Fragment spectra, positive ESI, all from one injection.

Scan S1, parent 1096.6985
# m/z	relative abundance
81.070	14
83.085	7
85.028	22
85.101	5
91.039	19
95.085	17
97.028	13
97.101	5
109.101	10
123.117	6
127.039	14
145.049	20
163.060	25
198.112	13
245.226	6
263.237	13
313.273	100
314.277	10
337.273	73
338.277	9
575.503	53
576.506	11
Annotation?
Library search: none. Formula: undetermined. Fragments with one fitting formula: 145.049 C6H9O4+, 127.039 C6H7O3+, 123.117 C9H15+, 109.101 C8H13+, 97.028 C5H5O2+, 95.085 C7H11+, 91.039 C3H7O3+, 85.028 C4H5O2+, 83.085 C6H11+, 81.070 C6H9+. Elutes at 579 s.

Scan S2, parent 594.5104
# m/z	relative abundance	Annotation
57.070	15	C4H9+
67.054	32	C5H7+
69.070	20	C5H9+
81.070	53	C6H9+
83.086	19	C6H11+
95.086	100	C7H11+
97.101	13	C7H13+
109.101	37	C8H13+
113.096	51	C7H13O+
114.055	14
123.117	23	C9H15+
184.170	31	C11H22NO+
194.118	25	C11H16NO2+
279.232	47	C18H31O2+
297.242	22	C18H33O3+
313.274	20	C19H37O3+
315.193	20
317.208	16
337.275	17
450.442	23
453.308	14
566.561	15
What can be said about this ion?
Ion formula probably C36H68NO5+. Elutes at 579 s.

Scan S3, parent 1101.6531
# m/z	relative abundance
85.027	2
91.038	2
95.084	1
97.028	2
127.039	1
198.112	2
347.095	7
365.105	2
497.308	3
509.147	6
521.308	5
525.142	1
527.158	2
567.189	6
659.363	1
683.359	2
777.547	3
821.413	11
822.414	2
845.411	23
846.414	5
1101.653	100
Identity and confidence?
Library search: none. Formula: undetermined. Neutral losses: C12H20O10 to 777.547. Fragments with one fitting formula: 97.028 C5H5O2+. Elutes at 580 s.

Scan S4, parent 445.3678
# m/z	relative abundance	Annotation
57.070	42	C4H9+
69.070	50	C5H9+
71.086	32	C5H11+
81.070	37	C6H9+
83.086	44	C6H11+
95.086	40	C7H11+
97.101	34	C7H13+
107.086	24	C8H11+
109.101	24	C8H13+
111.117	27	C8H15+
139.075	89	C8H11O2+
149.132	19	C11H17+
161.133	35	C12H17+
163.148	19	C12H19+
165.055	21	C9H9O3+
165.091	23	C10H13O2+
170.118	19
214.107	100
307.299	24	C21H39O+
410.269	20
428.280	32
445.368	34	C29H49O3+ precursor
What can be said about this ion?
Ion formula C29H49O3+; adduct and structure open. Elutes at 580 s.

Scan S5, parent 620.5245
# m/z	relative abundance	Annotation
55.055	21	C4H7+
57.070	24	C4H9+
67.054	59	C5H7+
69.070	39	C5H9+
81.070	100	C6H9+
83.086	38	C6H11+
93.070	24	C7H9+
95.086	100	C7H11+
97.101	36	C7H13+
107.086	21	C8H11+
109.101	66	C8H13+
119.086	16	C9H11+
121.101	33
123.117	35	C9H15+
133.101	17	C10H13+
135.117	30	C10H15+
137.133	23	C10H17+
149.133	18	C11H17+
277.216	27	C18H29O2+
279.232	71	C18H31O2+
601.514	17
620.532	35	C38H70NO5+ precursor
Which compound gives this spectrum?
C38H70NO5+; most likely C38H66O5 as [M+NH4]+. No structure assigned. Elutes at 582 s.

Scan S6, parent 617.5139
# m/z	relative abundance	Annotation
57.070	11	C4H9+
67.054	36	C5H7+
69.070	27	C5H9+
81.070	50	C6H9+
83.086	23	C6H11+
93.070	23	C7H9+
95.086	54	C7H11+
97.101	18	C7H13+
107.086	20	C8H11+
109.101	31	C8H13+
119.086	13	C9H11+
121.101	25
123.117	18	C9H15+
133.101	13	C10H13+
135.117	19	C10H15+
137.133	11	C10H17+
149.133	13	C11H17+
261.222	11	C18H29O+
306.279	27
339.289	13	C21H39O3+
599.504	16	C39H67O4+
617.514	100	C39H69O5+ precursor
Best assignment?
Ion formula probably C39H69O5+. Elutes at 582 s.

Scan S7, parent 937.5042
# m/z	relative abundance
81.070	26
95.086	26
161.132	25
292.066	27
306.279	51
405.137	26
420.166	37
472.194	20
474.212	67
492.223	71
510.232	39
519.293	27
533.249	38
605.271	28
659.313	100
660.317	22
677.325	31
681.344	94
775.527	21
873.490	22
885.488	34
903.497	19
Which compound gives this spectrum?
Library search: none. Formula: undetermined. Neutral losses: CH2O2 + H2O to 873.490. Fragments with one fitting formula: 161.132 C12H17+, 95.086 C7H11+, 81.070 C6H9+. Elutes at 582 s.

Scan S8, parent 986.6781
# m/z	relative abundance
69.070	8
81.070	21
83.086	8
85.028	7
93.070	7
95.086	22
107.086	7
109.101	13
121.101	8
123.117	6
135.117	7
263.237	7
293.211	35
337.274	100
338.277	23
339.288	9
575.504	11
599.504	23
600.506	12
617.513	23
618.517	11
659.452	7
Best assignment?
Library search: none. Formula: undetermined. Fragments with one fitting formula: 135.117 C10H15+, 123.117 C9H15+, 109.101 C8H13+, 107.086 C8H11+, 95.086 C7H11+, 93.070 C7H9+, 85.028 C4H5O2+, 83.086 C6H11+, 81.070 C6H9+, 69.070 C5H9+. Elutes at 584 s.

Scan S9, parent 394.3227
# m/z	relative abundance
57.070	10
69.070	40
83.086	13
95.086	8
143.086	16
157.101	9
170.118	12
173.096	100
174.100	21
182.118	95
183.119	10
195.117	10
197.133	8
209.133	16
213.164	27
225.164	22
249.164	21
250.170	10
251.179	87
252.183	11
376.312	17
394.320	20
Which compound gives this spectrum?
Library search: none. Formula: undetermined. Neutral losses: H2O to 376.312. Fragments with one fitting formula: 170.118 C9H16NO2+, 157.101 C12H13+, 143.086 C11H11+, 95.086 C7H11+, 83.086 C6H11+, 69.070 C5H9+, 57.070 C4H9+. Elutes at 585 s.

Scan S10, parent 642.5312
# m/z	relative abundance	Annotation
57.070	47	C4H9+
67.054	51	C5H7+
69.070	17	C5H9+
71.086	48	C5H11+
81.070	49	C6H9+
83.086	32	C6H11+
85.101	26	C6H13+
93.070	26	C7H9+
95.086	60	C7H11+
97.101	17	C7H13+
107.086	15	C8H11+
109.101	71	C8H13+
173.118	18	C9H17O3+
229.144	16	C12H21O4+
277.216	25	C18H29O2+
313.274	98	C19H37O3+
351.253	24	C21H35O4+
467.373	100	C28H51O5+
468.376	16
507.404	88
508.407	18
589.483	18	C37H65O5+
Identity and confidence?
Ion formula probably C37H72NO7+. Elutes at 587 s.

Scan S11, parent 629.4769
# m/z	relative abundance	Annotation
67.054	57	C5H7+
69.070	30	C5H9+
79.054	28	C6H7+
81.070	66	C6H9+
91.054	24	C7H7+
93.070	45	C7H9+
95.086	57	C7H11+
97.065	28	C6H9O+
105.070	29	C8H9+
107.086	40	C8H11+
109.101	37	C8H13+
119.086	33	C9H11+
121.101	31
133.101	39	C10H13+
147.117	31	C11H15+
219.174	32	C15H23O+
275.201	100	C18H27O2+
277.217	36	C18H29O2+
293.211	26	C18H29O3+
337.274	50	C21H37O3+
611.467	70	C39H63O5+
629.476	50	C39H65O6+ precursor
What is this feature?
Ion formula C39H65O6+; adduct and structure open. A better scan would help confirm this. Elutes at 587 s.

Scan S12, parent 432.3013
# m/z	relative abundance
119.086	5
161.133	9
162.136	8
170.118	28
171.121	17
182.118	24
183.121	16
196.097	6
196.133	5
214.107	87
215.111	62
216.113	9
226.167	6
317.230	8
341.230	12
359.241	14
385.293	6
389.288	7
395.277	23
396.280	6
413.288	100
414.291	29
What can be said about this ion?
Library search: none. Formula: undetermined. Fragments with one fitting formula: 170.118 C9H16NO2+, 161.133 C12H17+, 119.086 C9H11+. Elutes at 587 s.

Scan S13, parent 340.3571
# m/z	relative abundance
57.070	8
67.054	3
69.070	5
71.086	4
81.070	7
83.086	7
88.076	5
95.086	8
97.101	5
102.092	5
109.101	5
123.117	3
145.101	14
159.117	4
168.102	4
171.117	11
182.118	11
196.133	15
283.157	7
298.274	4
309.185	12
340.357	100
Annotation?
Ion formula C22H46NO+; adduct and structure open. Elutes at 588 s.

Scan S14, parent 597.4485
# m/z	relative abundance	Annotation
67.054	8	C5H7+
81.070	10	C6H9+
93.070	5	C7H9+
95.086	9	C7H11+
109.101	5	C8H13+
184.170	4
317.209	8	C18H30NaO3+
319.224	100	C18H32NaO3+
320.227	12
597.456	25	C36H62NaO5+ precursor
Annotation?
Ion formula probably C36H62NaO5+. A better scan would help confirm this. Elutes at 588 s.

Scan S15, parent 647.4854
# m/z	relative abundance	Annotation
57.070	2	C4H9+
67.054	2	C5H7+
69.070	2	C5H9+
71.086	2	C5H11+
81.070	4	C6H9+
83.086	2	C6H11+
93.070	2	C7H9+
95.086	3	C7H11+
109.101	3	C8H13+
135.117	1	C10H15+
145.028	4	C9H5O2+
146.032	2
177.055	29	C10H9O3+
178.058	12
179.060	2
306.280	3
307.284	2
313.274	3	C19H37O3+
335.220	14	C18H32NaO4+
367.264	2
391.245	7	C21H36NaO5+
647.485	100	C37H68NaO7+ precursor
Annotation?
C37H68NaO7+; most likely C37H68O7 as [M+Na]+. No structure assigned. A better scan would help confirm this. Elutes at 589 s.

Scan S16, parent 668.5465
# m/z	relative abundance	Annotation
67.054	75	C5H7+
69.070	45	C5H9+
79.054	19	C6H7+
81.070	75	C6H9+
83.086	49	C6H11+
93.070	44	C7H9+
95.086	77	C7H11+
97.101	34	C7H13+
107.086	30	C8H11+
109.101	86	C8H13+
121.101	40
135.117	34	C10H15+
149.133	31	C11H17+
173.118	23	C9H17O3+
227.128	20	C12H19O4+
229.143	24	C12H21O4+
277.216	25	C18H29O2+
339.289	96	C21H39O3+
351.253	24	C21H35O4+
493.389	100	C30H53O5+
533.420	85
615.498	20	C39H67O5+
What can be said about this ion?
Ion formula probably C39H74NO7+. Elutes at 589 s.

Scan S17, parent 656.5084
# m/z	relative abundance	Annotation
57.070	11	C4H9+
67.054	47	C5H7+
71.086	9	C5H11+
81.070	11	C6H9+
83.086	10	C6H11+
85.101	6	C6H13+
95.086	15	C7H11+
109.101	100	C8H13+
110.105	4
119.086	8	C9H11+
137.096	6	C9H13O+
155.107	12	C9H15O2+
173.117	38	C9H17O3+
198.113	5	C10H16NO3+
383.243	91	C21H35O6+
384.246	11
467.373	87	C28H51O5+
468.376	14
Best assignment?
Ion formula probably C37H70NO8+. Elutes at 589 s.

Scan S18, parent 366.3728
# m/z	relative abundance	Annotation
57.070	27	C4H9+
69.070	39	C5H9+
71.086	22	C5H11+
81.070	28	C6H9+
83.086	44	C6H11+
85.101	12	C6H13+
95.086	32	C7H11+
97.101	45	C7H13+
107.086	12	C8H11+
109.101	19	C8H13+
111.117	20	C8H15+
114.092	12	C6H12NO+
121.101	17
135.117	20	C10H15+
149.132	13	C11H17+
168.102	16
198.113	53
199.116	47
306.278	17
331.335	15	C24H43+
349.347	31	C24H45O+
366.373	100	C24H48NO+ precursor
Best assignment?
Ion formula C24H48NO+; adduct and structure open. Class: Fatty Acyls. Elutes at 590 s.

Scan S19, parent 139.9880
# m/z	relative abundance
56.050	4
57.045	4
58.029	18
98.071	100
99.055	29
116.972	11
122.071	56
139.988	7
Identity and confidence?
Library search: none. Formula: undetermined. Elutes at 591 s.

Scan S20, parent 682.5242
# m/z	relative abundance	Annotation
55.055	5	C4H7+
67.054	52	C5H7+
69.070	9	C5H9+
81.070	14	C6H9+
83.086	12	C6H11+
93.070	7	C7H9+
95.086	16	C7H11+
97.101	7	C7H13+
109.101	100	C8H13+
119.086	9	C9H11+
121.101	6
135.117	6	C10H15+
137.096	6	C9H13O+
155.107	10	C9H15O2+
173.117	37	C9H17O3+
265.253	6	C18H33O+
383.243	67	C21H35O6+
384.246	10
493.389	90	C30H53O5+
494.392	16
Annotation?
Ion formula probably C39H72NO8+. Elutes at 591 s.

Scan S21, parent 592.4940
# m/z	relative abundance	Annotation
62.060	76
67.054	49	C5H7+
69.070	18	C5H9+
81.070	81	C6H9+
83.086	25	C6H11+
93.070	23	C7H9+
95.086	85	C7H11+
107.086	22	C8H11+
109.101	48	C8H13+
121.101	29
123.117	30	C9H15+
135.117	22	C10H15+
137.133	20	C10H17+
277.216	36	C18H29O2+
279.232	65	C18H31O2+
306.279	48	C20H36NO+
307.283	56
308.295	86	C20H38NO+
309.298	100
325.293	19
326.305	23	C20H40NO2+
327.308	28
What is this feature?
Ion formula probably C36H66NO5+. A better scan would help confirm this. Elutes at 591 s.

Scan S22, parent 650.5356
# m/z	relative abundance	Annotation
67.054	51	C5H7+
69.070	27	C5H9+
81.070	75	C6H9+
83.086	21	C6H11+
93.070	37	C7H9+
95.086	68	C7H11+
107.086	32	C8H11+
109.101	33	C8H13+
119.086	20	C9H11+
121.101	37
123.117	21	C9H15+
133.101	20	C10H13+
135.117	30	C10H15+
149.133	26	C11H17+
161.133	20	C12H17+
163.148	22	C12H19+
243.211	31	C18H27+
261.221	45	C18H29O+
335.258	60	C21H35O3+
337.274	100	C21H37O3+
597.488	36	C39H65O4+
615.497	55	C39H67O5+
What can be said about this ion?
Ion formula probably C39H72NO6+. Elutes at 591 s.

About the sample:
Source: Alternaria
Instrument: Q Exactive
Material: fungal culture extract
Method: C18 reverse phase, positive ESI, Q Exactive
Extract: ethyl acetate
Time: 3 weeks
Data set: Chemical and Genetic Fungal Diversity
